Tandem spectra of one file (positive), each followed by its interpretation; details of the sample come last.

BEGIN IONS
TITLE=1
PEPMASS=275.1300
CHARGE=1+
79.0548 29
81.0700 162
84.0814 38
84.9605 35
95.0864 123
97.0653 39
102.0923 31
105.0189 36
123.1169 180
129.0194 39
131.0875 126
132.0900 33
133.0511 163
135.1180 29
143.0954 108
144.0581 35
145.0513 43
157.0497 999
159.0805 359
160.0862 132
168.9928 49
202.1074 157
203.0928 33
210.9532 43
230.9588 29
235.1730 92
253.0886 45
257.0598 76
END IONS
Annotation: Small ions: 95.0864 C7H11+, 81.0700 C6H9+. Formula: undetermined. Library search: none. RT 234 s.

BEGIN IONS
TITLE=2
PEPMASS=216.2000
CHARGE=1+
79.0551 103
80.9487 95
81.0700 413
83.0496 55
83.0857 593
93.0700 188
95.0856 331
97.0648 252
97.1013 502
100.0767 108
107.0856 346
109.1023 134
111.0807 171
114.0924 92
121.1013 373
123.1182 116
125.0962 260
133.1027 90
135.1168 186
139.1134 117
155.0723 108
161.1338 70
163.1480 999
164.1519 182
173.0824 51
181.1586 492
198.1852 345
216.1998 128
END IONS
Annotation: Formula: undetermined. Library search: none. RT 235 s.

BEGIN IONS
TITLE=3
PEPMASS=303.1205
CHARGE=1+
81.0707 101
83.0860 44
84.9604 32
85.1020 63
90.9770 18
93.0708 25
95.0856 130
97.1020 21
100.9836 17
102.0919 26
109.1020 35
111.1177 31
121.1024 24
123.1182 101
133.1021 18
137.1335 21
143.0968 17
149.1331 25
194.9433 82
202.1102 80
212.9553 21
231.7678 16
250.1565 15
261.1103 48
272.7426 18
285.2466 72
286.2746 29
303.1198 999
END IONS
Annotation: Tentative composition C15H20NaO5+. A better scan would help confirm this. RT 240 s.

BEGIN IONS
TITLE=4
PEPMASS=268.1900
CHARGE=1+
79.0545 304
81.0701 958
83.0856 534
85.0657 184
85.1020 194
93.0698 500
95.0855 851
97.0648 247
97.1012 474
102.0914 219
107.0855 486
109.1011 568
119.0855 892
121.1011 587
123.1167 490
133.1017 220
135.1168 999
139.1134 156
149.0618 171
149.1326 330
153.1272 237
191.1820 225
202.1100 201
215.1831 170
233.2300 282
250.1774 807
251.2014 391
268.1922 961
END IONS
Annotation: Tentative composition C15H26NO3+. A better scan would help confirm this. RT 265 s.
Peak assignments: 79.0545: C6H7+ (C9H19NO3 lost) | 81.0701: C6H9+ (C9H17NO3 lost) | 83.0856: C6H11+ (C9H15NO3 lost) | 85.0657: C5H9O+ (C10H17NO2 lost) | 85.1020: C6H13+ (C9H13NO3 lost) | 93.0698: C7H9+ (C8H17NO3 lost) | 95.0855: C7H11+ (C8H15NO3 lost) | 97.0648: C6H9O+ (C9H17NO2 lost) | 97.1012: C7H13+ (C8H13NO3 lost) | 102.0914: C5H12NO+ (C10H14O2 lost) | 107.0855: C8H11+ (C7H15NO3 lost) | 109.1011: C8H13+ (C7H13NO3 lost) | 119.0855: C9H11+ (C6H15NO3 lost) | 133.1017: C10H13+ (C5H13NO3 lost) | 149.1326: C11H17+ (C4H9NO3 lost) | 153.1272: C10H17O+ (C5H9NO2 lost) | 268.1922: precursor

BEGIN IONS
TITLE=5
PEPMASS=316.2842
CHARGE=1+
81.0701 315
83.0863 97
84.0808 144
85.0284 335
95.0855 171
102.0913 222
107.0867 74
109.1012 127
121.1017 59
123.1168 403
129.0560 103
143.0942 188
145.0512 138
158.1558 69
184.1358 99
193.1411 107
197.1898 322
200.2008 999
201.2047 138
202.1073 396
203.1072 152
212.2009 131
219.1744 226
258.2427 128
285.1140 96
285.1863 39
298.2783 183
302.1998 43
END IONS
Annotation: Small ions: 109.1012 C8H13+, 95.0855 C7H11+, 85.0284 C4H5O2+, 84.0808 C5H10N+, 83.0863 C6H11+, 81.0701 C6H9+. Formula: undetermined. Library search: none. RT 270 s.

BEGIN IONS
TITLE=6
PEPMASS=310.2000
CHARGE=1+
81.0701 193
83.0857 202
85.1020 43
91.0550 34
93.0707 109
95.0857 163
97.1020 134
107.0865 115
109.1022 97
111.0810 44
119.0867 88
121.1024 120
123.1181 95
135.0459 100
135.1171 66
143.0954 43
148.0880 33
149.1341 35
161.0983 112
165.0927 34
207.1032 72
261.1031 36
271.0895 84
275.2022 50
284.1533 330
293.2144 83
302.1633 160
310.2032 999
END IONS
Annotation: Small ions: 111.0810 C7H11O+, 97.1020 C7H13+, 95.0857 C7H11+, 93.0707 C7H9+, 91.0550 C7H7+, 85.1020 C6H13+, 83.0857 C6H11+, 81.0701 C6H9+. Formula: undetermined. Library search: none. RT 271 s.

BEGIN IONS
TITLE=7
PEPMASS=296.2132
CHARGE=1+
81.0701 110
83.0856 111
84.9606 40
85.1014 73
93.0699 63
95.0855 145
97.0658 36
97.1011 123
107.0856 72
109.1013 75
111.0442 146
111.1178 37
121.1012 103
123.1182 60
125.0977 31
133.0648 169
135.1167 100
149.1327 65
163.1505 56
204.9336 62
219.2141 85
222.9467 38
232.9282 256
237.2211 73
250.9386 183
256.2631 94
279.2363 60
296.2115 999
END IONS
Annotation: Small ions: 149.1327 C11H17+, 109.1013 C8H13+, 107.0856 C8H11+, 97.1011 C7H13+, 95.0855 C7H11+, 93.0699 C7H9+, 85.1014 C6H13+, 83.0856 C6H11+, 81.0701 C6H9+. Formula: undetermined. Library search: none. RT 272 s.

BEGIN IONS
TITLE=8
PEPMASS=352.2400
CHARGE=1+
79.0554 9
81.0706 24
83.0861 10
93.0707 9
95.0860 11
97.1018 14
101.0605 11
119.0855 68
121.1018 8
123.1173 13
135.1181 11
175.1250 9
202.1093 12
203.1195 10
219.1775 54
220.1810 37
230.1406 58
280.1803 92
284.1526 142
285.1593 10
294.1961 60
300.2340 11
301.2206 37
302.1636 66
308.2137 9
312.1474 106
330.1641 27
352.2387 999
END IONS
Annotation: Small ions: 119.0855 C9H11+, 101.0605 C5H9O2+, 97.1018 C7H13+, 95.0860 C7H11+, 93.0707 C7H9+, 83.0861 C6H11+, 81.0706 C6H9+. Formula: undetermined. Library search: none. RT 274 s.

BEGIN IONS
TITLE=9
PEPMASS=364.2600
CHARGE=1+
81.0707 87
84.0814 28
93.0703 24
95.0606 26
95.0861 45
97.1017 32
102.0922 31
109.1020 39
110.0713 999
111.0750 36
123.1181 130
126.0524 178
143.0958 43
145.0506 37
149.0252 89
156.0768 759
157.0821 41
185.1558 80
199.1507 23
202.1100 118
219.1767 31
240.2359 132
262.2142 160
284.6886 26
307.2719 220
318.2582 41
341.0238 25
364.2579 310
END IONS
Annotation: Tentatively the lipid FA 14:1 amide of histidine (C20H33N3O3, [M+H]+). RT 294 s.
Peak assignments: 81.0707: C6H9+ | 95.0861: C7H11+ | 110.0713: C5H8N3+ | 156.0768: C6H10N3O2+ | 202.1100: C12H14N2O+• | 364.2579: precursor

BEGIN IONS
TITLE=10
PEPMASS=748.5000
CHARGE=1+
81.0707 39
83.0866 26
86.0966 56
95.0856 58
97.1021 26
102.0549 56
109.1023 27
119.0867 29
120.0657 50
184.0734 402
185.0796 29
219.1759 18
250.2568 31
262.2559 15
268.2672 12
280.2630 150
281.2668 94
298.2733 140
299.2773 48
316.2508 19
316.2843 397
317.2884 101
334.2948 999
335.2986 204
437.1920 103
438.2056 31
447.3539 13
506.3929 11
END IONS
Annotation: Small ions: 102.0549 C4H8NO2+, 95.0856 C7H11+, 86.0966 C5H12N+. Formula: undetermined. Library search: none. RT 302 s.

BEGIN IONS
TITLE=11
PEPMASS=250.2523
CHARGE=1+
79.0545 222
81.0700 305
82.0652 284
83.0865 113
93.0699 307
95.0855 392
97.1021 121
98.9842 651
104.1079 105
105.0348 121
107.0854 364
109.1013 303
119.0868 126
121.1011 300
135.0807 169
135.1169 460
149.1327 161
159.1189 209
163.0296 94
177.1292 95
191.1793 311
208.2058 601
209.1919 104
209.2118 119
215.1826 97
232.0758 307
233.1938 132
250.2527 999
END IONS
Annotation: Tentative composition C17H32N+. RT 304 s.
Peak assignments: 79.0545: C6H7+ (C11H25N lost) | 81.0700: C6H9+ (C11H23N lost) | 82.0652: C5H8N+ (C12H24 lost) | 83.0865: C6H11+ (C11H21N lost) | 93.0699: C7H9+ (C10H23N lost) | 95.0855: C7H11+ (C10H21N lost) | 97.1021: C7H13+ (C10H19N lost) | 107.0854: C8H11+ (C9H21N lost) | 109.1013: C8H13+ (C9H19N lost) | 149.1327: C11H17+ (C6H15N lost) | 191.1793: C14H23+ (C3H9N lost) | 208.2058: C14H26N+ (C3H6 lost) | 250.2527: precursor

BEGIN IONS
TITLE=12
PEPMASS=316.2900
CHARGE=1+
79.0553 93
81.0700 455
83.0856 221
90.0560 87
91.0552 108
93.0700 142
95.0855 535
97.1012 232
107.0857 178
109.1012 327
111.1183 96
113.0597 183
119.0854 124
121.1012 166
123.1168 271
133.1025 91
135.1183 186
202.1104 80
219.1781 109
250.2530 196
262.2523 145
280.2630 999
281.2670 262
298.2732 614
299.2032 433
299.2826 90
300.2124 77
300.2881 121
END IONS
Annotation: Small ions: 109.1012 C8H13+, 107.0857 C8H11+, 97.1012 C7H13+, 95.0855 C7H11+, 93.0700 C7H9+, 91.0552 C7H7+, 83.0856 C6H11+, 81.0700 C6H9+. Formula: undetermined. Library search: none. RT 310 s.

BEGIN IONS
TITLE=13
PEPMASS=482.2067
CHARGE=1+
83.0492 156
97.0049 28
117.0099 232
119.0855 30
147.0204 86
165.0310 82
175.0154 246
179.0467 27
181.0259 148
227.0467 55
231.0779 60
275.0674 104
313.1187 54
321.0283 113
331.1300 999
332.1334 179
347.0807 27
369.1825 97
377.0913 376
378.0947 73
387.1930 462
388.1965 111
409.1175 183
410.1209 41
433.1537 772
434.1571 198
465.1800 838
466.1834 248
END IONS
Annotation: Tentative composition C20H38NO8P2+. RT 315 s.

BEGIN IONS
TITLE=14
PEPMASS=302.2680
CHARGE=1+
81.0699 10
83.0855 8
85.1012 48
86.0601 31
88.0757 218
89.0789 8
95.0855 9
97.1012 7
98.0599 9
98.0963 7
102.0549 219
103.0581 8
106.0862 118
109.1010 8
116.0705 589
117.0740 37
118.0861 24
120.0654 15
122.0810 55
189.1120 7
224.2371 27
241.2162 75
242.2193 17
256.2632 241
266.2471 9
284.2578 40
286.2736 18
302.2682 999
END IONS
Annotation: [M+H]+ of C17H35NO3; a weak lead is CCCCCCCCCCCCCNC(C(=O)O)C(C)O or something close to it. RT 324 s.
Peak assignments: 85.1012: C6H13+ | 86.0601: C4H8NO+ | 88.0757: C4H10NO+ | 102.0549: C4H8NO2+ | 106.0862: C4H12NO2+ (C13H24O lost) | 116.0705: C5H10NO2+ (C12H26O lost) | 118.0861: C5H12NO2+ (C12H24O lost) | 122.0810: C4H12NO3+ (C13H24 lost) | 224.2371: C15H30N+ (C2H6O3 lost) | 241.2162: C15H29O2+ (C2H7NO lost) | 256.2632: C16H34NO+ (CH2O2 lost) | 284.2578: C17H34NO2+ (H2O lost) | 302.2682: precursor
Structure candidates for C17H35NO3 [M+H]+, most likely first: CCCCCCCCCCCCCNC(C(=O)O)C(C)O (0.68) | something else (0.32)

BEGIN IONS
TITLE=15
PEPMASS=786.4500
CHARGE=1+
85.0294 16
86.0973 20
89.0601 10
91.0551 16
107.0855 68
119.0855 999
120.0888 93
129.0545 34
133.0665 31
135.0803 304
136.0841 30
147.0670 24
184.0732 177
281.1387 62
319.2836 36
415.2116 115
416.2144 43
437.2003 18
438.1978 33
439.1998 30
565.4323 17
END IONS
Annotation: Small ions: 119.0855 C9H11+, 107.0855 C8H11+. Formula: undetermined. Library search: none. RT 339 s.

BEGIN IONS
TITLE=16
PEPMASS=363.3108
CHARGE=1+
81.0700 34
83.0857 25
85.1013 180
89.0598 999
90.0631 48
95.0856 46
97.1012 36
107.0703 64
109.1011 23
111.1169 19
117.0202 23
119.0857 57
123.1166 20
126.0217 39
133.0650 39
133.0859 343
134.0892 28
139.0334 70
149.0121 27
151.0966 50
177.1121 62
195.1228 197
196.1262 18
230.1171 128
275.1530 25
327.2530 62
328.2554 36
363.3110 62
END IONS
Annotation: [M+H]+ of C20H42O5; a weak lead is 3,6,9,12-Tetraoxatetracosan-1-ol, CCCCCCCCCCCCOCCOCCOCCOCCO or something close to it. Likely class: Organooxygen compounds. RT 346 s.
Peak assignments: 85.1013: C6H13+ | 95.0856: C7H11+ | 107.0703: C4H11O3+ | 119.0857: C9H11+ | 151.0966: C6H15O4+ | 195.1228: C8H19O5+ (C12H24 lost) | 363.3110: precursor
Structure candidates for C20H42O5 [M+H]+, most likely first: 3,6,9,12-Tetraoxatetracosan-1-ol, CCCCCCCCCCCCOCCOCCOCCOCCO (0.23) | 2-[2-[2-[2-(3-methylundecoxy)ethoxy]ethoxy]ethoxy]ethanol, CCCCCCCCC(C)CCOCCOCCOCCOCCO (0.03) | something else (0.74)

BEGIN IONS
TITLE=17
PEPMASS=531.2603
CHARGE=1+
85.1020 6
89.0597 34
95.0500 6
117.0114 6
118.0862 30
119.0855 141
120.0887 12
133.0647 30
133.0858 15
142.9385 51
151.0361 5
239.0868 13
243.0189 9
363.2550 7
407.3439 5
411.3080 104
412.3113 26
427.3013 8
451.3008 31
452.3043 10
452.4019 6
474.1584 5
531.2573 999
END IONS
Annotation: Small ions: 119.0855 C9H11+, 118.0862 C5H12NO2+, 89.0597 C4H9O2+. Formula: undetermined. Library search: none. RT 346 s.

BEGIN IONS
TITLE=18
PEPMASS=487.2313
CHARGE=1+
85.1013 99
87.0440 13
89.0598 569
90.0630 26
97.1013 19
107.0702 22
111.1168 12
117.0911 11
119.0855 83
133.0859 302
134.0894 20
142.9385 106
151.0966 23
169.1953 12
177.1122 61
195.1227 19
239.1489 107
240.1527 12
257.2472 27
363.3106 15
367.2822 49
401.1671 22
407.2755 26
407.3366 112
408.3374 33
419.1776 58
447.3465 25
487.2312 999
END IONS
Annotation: Small ions: 119.0855 C9H11+, 89.0598 C4H9O2+, 85.1013 C6H13+. Formula: undetermined. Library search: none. RT 348 s.

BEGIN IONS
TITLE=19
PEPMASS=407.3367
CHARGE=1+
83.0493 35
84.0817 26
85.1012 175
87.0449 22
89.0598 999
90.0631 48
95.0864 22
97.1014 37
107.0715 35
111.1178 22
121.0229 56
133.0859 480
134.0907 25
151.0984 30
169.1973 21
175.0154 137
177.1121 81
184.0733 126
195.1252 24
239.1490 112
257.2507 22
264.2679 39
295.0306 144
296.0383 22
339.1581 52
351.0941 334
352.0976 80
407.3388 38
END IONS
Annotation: Likely Laureth-5, CCCCCCCCCCCCOCCOCCOCCOCCOCCO or a close isomer (C22H46O6, [M+H]+). Likely class: Organooxygen compounds. RT 349 s.
Peak assignments: 85.1012: C6H13+ | 239.1490: C10H23O6+ (C12H24 lost) | 407.3388: precursor
Structure candidates for C22H46O6 [M+H]+, most likely first: Laureth-5, CCCCCCCCCCCCOCCOCCOCCOCCOCCO (0.70) | CCCCCCCCC(C)CCOCCOCCOCCOCCOCCO (0.04) | CCCCCCC(C)CCCCOCCOCCOCCOCCOCCO (0.03) | something else (0.23)

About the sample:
Organisms in the study include: Homo sapiens, Propionibacterium acnes
Instrument: Q Exactive
Preparation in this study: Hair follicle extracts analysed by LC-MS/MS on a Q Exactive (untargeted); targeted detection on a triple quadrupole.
Data set: hair follicles propimycin detection
